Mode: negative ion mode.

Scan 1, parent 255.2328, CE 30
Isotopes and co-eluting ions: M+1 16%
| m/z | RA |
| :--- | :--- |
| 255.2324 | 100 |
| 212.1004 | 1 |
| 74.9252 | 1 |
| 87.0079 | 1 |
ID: Ion formula probably C16H31O2-. This scan alone may not settle the call. RT 11.7 min.

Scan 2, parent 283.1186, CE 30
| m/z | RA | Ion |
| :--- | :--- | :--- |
| 57.0346 | 100 | C3H5O- |
| 99.0447 | 98 | C5H7O2- |
| 83.0500 | 85 | C5H7O- |
| 283.1183 | 83 | precursor |
| 216.1239 | 65 |  |
ID: Ion formula C14H19O6-; adduct and structure open. This scan alone may not settle the call. The spectrum may be mixed. RT 11.7 min.

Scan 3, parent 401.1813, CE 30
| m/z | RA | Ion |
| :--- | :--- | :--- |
| 59.0138 | 100 | C2H3O2- |
| 113.9212 | 20 |  |
| 125.8306 | 17 |  |
| 86.9686 | 16 |  |
ID: Ion formula probably C19H29O9-. The spectrum may be mixed. RT 11.7 min.

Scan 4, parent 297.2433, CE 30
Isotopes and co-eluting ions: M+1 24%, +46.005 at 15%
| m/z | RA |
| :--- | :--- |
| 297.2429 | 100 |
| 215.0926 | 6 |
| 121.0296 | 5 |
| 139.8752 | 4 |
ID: Ion formula C18H33O3-; adduct and structure open. This scan alone may not settle the call. RT 11.7 min.

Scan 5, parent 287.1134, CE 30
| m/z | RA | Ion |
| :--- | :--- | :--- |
| 59.0138 | 100 | C2H3O2- |
| 227.9733 | 15 |  |
| 203.9723 | 9 |  |
| 228.9822 | 7 |  |
| 269.1758 | 7 |  |
| 287.1122 | 7 | precursor |
| 280.1245 | 6 |  |
| 125.9767 | 6 |  |
ID: Ion formula probably C13H19O7-. This scan alone may not settle the call. The spectrum may be mixed. RT 11.7 min.

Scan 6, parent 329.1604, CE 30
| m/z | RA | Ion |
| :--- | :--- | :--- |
| 329.1606 | 100 | precursor |
| 59.0137 | 80 | C2H3O2- |
| 87.0089 | 35 | C3H3O3- |
| 143.0719 | 35 | C7H11O3- |
| 75.8750 | 20 |  |
| 59.9631 | 19 |  |
ID: Ion formula probably C16H25O7-. The spectrum may be mixed. RT 11.7 min.

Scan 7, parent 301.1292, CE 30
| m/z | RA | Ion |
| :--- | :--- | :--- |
| 59.0138 | 100 | C2H3O2- |
| 301.1299 | 30 | precursor |
| 87.0089 | 21 | C3H3O3- |
| 157.0500 | 18 | C7H9O4- |
| 140.0954 | 16 |  |
| 291.8666 | 14 |  |
ID: Ion formula C14H21O7-; adduct and structure open. This scan alone may not settle the call. The spectrum may be mixed. RT 11.7 min.

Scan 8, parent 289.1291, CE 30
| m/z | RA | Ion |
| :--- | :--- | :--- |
| 59.0138 | 100 | C2H3O2- |
| 289.1309 | 16 | precursor |
| 97.0660 | 13 | C6H9O- |
| 113.0609 | 10 | C6H9O2- |
| 57.0344 | 9 | C3H5O- |
| 60.0171 | 9 |  |
| 204.9739 | 8 |  |
| 179.1932 | 7 |  |
| 87.0090 | 7 | C3H3O3- |
ID: Ion formula probably C13H21O7-. The spectrum may be mixed. RT 11.7 min.

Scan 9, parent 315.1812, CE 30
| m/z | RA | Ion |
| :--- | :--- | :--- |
| 59.0138 | 100 | C2H3O2- |
| 315.1826 | 31 | precursor |
| 87.0088 | 18 | C3H3O3- |
| 98.0916 | 12 |  |
| 53.9034 | 12 |  |
| 184.8649 | 11 |  |
ID: Ion formula probably C16H27O6-. The spectrum may be mixed. RT 11.7 min.

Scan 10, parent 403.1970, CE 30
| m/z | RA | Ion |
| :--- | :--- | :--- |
| 59.0138 | 100 | C2H3O2- |
| 403.1980 | 21 | precursor |
| 113.0612 | 17 | C6H9O2- |
| 57.0347 | 16 | C3H5O- |
| 151.0995 | 16 |  |
| 53.0565 | 15 |  |
ID: Ion formula probably C19H31O9-. This scan alone may not settle the call. The spectrum may be mixed. RT 11.7 min.

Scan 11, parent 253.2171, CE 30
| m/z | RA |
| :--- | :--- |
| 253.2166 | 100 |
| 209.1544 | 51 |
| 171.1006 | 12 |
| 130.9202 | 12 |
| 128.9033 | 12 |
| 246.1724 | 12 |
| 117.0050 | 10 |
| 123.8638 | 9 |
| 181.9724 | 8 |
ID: A weak lead: FA 16:1, C16H30O2, [M-H]-. The spectrum may be mixed. RT 11.7 min.

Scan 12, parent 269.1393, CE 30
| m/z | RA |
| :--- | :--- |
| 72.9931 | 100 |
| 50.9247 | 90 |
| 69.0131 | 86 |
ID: Ion formula C14H21O5-; adduct and structure open. This scan alone may not settle the call. The spectrum may be mixed. RT 11.7 min.

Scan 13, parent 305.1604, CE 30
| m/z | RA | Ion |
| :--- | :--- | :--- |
| 59.0138 | 100 | C2H3O2- |
| 141.0172 | 72 |  |
| 97.0663 | 19 | C6H9O- |
| 88.9335 | 17 |  |
ID: Ion formula probably C14H25O7-. This scan alone may not settle the call. The spectrum may be mixed. RT 11.7 min.

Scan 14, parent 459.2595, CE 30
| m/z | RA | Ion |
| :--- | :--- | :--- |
| 59.0139 | 100 | C2H3O2- |
| 113.0612 | 41 | C6H9O2- |
| 97.0651 | 38 | C6H9O- |
| 96.1346 | 32 |  |
| 296.1708 | 30 |  |
| 68.0284 | 26 |  |
ID: Ion formula probably C23H39O9-. The spectrum may be mixed. RT 11.7 min.

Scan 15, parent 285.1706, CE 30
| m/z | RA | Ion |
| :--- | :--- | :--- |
| 59.0138 | 100 | C2H3O2- |
| 285.1707 | 83 | precursor |
| 121.0299 | 48 | C7H5O2- |
| 165.8517 | 41 |  |
ID: Ion formula probably C15H25O5-. The spectrum may be mixed. RT 11.7 min.

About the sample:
Organism or sample type: Caenorhabditis elegans
Instrument: Thermo Orbitrap ID-X Tribrid
Sample metadata: method: negative mode lipidomics, C18; time: day 1 adult; material: whole worms (day 1 adults); genotype: osm-8(dr170) mutant; medium: NGM plates with OP50, 51 mM NaCl; chromatography: Reversed phase; Thermo Accucore Vanquish C18+ UHPLC (100 x 2.1mm, 1.5um)
Study: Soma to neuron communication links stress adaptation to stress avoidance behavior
